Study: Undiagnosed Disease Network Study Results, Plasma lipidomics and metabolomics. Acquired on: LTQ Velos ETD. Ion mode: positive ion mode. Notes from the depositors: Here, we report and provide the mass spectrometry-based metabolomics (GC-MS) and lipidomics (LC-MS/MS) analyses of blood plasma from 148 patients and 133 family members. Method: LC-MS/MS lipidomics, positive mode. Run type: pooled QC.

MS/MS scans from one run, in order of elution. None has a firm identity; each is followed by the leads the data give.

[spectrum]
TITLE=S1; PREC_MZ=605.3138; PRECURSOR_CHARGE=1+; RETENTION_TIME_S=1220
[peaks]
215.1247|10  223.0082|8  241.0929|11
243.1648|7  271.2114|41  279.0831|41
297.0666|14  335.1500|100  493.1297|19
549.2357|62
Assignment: The ion is C33H51O6P2+. This scan alone may not settle the call.

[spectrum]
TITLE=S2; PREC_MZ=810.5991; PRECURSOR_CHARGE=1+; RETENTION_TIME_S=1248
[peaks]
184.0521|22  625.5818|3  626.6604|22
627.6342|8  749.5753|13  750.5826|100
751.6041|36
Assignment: A weak lead: PC 38:4, C46H84NO8P, [M+H]+. This scan alone may not settle the call. (p = 0.66).
Fragment ions: m/z 626.6604 C44H84N+; m/z 750.5826 C44H81NO6P+ loss of C2H4O2

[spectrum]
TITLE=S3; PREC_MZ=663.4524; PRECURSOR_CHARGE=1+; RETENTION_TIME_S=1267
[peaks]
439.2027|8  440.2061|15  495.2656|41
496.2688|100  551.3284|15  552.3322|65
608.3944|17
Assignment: [M+H]+ of C42H63O4P, probably Tris(2,4-di-tert-butylphenyl)phosphate, CC(C)(C)c1ccc(OP(=O)(Oc2ccc(C(C)(C)C)cc2C(C)(C)C)Oc2ccc(C(C)(C)C)cc2C(C)(C)C)c(C(C)(C)C)c1.

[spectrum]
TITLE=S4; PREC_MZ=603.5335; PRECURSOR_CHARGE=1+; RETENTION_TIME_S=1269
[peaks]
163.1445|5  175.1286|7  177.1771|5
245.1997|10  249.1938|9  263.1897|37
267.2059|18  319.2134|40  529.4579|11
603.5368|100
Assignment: Ion formula probably C39H71O4+. This scan alone may not settle the call.

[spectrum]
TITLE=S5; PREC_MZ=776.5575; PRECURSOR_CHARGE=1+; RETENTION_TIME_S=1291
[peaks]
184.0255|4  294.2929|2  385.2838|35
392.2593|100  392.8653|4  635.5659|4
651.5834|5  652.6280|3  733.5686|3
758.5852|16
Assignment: A weak lead: PE 40:5, C45H80NO8P, [M+H-H2O]+. (p = 0.65).
Fragment ions: m/z 392.2593 C26H34NO2+

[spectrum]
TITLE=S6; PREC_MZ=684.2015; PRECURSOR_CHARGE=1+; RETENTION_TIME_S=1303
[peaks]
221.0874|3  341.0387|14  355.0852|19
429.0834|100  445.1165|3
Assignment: Likely siloxane background ion. (p = 0.95)

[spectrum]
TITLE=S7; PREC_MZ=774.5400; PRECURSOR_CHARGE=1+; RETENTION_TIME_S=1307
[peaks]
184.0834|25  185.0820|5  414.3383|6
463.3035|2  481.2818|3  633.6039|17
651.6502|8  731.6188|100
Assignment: Ion formula probably C43H78NNaO7P+. This scan alone may not settle the call. Some main peaks are unassigned, so the spectrum may be mixed.

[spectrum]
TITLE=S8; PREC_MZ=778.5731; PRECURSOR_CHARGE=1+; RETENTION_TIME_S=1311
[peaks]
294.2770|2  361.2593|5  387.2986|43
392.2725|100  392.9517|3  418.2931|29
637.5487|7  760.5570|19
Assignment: A weak lead: PE O-40:6, C45H80NO7P, [M+H]+. (p = 0.67)

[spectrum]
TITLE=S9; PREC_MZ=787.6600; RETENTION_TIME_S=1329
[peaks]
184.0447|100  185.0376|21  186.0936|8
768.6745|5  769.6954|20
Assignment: Ion formula probably C45H90N2O6P+. The selected precursor is its M+2 isotope peak.

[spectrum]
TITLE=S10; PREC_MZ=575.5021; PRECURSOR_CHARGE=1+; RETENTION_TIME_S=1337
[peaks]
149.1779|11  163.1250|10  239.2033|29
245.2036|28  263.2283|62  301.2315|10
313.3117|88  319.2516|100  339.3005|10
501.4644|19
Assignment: Ion formula probably C37H67O4+. This scan alone may not settle the call. Some main peaks are unassigned, so the spectrum may be mixed.

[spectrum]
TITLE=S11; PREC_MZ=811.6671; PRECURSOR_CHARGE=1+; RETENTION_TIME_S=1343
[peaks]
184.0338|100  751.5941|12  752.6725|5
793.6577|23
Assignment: Ion formula probably C47H92N2O6P+. This scan alone may not settle the call. Some main peaks are unassigned, so the spectrum may be mixed.

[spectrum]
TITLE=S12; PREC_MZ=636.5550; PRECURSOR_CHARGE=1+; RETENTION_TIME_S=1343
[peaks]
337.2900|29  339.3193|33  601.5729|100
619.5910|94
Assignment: Ion formula probably C39H74NO5+. Some main peaks are unassigned, so the spectrum may be mixed.

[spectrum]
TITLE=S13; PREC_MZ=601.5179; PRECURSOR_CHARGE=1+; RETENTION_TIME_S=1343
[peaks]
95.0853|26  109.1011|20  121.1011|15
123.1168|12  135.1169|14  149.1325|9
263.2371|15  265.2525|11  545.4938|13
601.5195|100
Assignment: Ion formula probably C39H69O4+. (p = 0.85).
Fragment ions: m/z 95.0853 C7H11+; m/z 109.1011 C8H13+; m/z 121.1011 C9H13+; m/z 123.1168 C9H15+; m/z 135.1169 C10H15+; m/z 149.1325 C11H17+; m/z 263.2371 C18H31O+; m/z 265.2525 C18H33O+; m/z 545.4938 C36H65O3+ loss of C3H4O; m/z 601.5195 C39H69O4+ precursor

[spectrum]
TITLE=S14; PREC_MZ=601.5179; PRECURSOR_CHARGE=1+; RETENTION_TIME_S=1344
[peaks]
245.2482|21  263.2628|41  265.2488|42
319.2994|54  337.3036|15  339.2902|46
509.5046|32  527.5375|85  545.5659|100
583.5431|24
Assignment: Ion formula probably C39H69O4+. Some main peaks are unassigned, so the spectrum may be mixed.

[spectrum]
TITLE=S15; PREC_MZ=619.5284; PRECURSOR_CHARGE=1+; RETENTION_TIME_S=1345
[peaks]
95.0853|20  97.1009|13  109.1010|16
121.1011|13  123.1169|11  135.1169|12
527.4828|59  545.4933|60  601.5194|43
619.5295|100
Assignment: Ion C39H71O5+, likely [M+H]+ of C39H70O5; structure open. (p = 0.85).
Fragment ions: m/z 95.0853 C7H11+; m/z 97.1009 C7H13+; m/z 109.1010 C8H13+; m/z 121.1011 C9H13+; m/z 123.1169 C9H15+; m/z 135.1169 C10H15+; m/z 527.4828 C36H63O2+ loss of C3H8O3; m/z 545.4933 C36H65O3+ loss of C3H6O2; m/z 601.5194 C39H69O4+ loss of H2O; m/z 619.5295 C39H71O5+ precursor

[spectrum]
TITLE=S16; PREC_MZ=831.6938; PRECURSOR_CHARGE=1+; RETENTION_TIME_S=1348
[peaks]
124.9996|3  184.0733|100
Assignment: Ion formula probably C47H96N2O7P+. (p = 0.60).
Fragment ions: m/z 184.0733 C5H15NO4P+

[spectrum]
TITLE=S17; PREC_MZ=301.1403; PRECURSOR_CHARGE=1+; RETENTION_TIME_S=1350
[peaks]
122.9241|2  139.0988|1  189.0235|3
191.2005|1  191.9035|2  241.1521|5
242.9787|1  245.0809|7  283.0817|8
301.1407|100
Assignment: Ion formula probably C16H22NaO4+.

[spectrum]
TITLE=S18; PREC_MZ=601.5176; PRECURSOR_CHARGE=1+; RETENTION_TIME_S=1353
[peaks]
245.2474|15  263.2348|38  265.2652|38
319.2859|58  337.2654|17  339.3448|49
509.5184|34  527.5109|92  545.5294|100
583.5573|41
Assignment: Ion formula probably C39H69O4+.

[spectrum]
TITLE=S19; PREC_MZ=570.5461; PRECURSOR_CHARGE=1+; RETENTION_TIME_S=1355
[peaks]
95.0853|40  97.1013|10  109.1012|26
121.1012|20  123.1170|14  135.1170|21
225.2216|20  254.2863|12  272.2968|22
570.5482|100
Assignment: Low-mass fragments fit 135.1170 C10H15+, 123.1170 C9H15+, 121.1012 C9H13+, 109.1012 C8H13+, 97.1013 C7H13+, 95.0853 C7H11+. No confident formula. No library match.

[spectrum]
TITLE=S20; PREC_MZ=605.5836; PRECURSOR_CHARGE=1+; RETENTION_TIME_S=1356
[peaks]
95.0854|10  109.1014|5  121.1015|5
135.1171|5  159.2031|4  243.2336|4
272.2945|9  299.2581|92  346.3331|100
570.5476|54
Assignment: Likely inorganic or metal-containing ion. This scan alone may not settle the call. (p = 0.78)

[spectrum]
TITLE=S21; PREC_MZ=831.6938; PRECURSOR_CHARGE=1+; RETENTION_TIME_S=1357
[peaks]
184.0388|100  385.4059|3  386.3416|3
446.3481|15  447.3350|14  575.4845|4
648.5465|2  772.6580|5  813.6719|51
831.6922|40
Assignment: Probably SM 42:1;O3, C47H95N2O7P, as [M+H]+. This scan alone may not settle the call. (p = 0.73).
Fragment ions: m/z 184.0388 C11H6NO2+; m/z 772.6580 C45H91NO6P+ loss of C2H5NO; m/z 831.6922 C47H96N2O7P+ precursor

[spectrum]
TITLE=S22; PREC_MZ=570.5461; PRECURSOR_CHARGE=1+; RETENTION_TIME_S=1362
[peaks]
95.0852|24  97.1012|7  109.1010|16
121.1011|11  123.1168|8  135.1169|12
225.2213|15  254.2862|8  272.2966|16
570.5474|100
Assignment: Low-mass fragments fit 135.1169 C10H15+, 123.1168 C9H15+, 121.1011 C9H13+, 109.1010 C8H13+, 97.1012 C7H13+, 95.0852 C7H11+. No confident formula. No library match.

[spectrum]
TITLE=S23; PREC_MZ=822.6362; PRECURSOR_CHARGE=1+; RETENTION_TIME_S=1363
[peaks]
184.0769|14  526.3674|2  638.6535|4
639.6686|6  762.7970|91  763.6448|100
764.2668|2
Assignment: Ion formula probably C48H89NO7P+.

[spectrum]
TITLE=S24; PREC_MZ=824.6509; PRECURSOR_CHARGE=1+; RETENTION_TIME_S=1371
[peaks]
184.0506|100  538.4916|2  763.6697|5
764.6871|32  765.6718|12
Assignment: Ion formula probably C48H91NO7P+. This scan alone may not settle the call.

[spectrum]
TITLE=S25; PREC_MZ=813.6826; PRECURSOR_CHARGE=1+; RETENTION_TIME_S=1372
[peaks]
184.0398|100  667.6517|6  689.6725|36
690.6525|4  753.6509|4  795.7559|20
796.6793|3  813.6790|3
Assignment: A weak lead: SM 42:2;O2, C47H93N2O6P, [M+H]+. This scan alone may not settle the call. (p = 0.70).
Fragment ions: m/z 184.0398 C11H6NO2+; m/z 690.6525 C41H89NO4P+; m/z 813.6790 C47H94N2O6P+ precursor

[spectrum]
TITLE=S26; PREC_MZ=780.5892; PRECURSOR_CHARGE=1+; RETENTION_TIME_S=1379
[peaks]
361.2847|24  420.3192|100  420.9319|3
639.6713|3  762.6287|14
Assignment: Ion formula probably C45H83NO7P+. This scan alone may not settle the call.

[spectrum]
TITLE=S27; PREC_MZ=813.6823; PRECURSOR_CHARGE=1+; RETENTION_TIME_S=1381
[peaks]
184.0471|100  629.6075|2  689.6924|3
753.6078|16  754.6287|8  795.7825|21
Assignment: Ion formula probably C47H94N2O6P+. This scan alone may not settle the call.

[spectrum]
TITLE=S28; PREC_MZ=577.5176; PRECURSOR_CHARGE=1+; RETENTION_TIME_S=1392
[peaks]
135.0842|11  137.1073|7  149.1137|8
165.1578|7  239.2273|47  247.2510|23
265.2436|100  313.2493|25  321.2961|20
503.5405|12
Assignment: The ion is C37H69O4+. This scan alone may not settle the call. Some main peaks are unassigned, so the spectrum may be mixed.

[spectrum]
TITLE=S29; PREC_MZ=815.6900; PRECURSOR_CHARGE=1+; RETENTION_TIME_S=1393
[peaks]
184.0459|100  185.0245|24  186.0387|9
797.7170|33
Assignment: Ion formula probably C47H94N2O6P+. The selected precursor is its M+2 isotope peak.

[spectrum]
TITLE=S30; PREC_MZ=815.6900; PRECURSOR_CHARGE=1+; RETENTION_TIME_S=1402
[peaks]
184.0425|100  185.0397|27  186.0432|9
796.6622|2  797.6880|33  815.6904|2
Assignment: Ion formula probably C47H94N2O6P+. The selected precursor is its M+2 isotope peak.
